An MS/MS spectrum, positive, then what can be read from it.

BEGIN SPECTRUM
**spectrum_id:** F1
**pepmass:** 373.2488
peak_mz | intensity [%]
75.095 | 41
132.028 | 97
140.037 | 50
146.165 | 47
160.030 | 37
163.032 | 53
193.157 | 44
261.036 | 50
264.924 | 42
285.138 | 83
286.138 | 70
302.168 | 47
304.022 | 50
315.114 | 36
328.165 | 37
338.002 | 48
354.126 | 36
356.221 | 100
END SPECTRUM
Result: Neutral losses: NH3 to 356.221. By mass alone: 146.165 C7H20N3+. No confident formula. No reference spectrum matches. Elutes at 113 s.

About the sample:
Species: Homo sapiens
Acquired on: maXis impact HD
Sample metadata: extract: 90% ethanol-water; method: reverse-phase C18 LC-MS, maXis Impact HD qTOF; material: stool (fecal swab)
Study: American Gut Phase 1 - Metabolomics
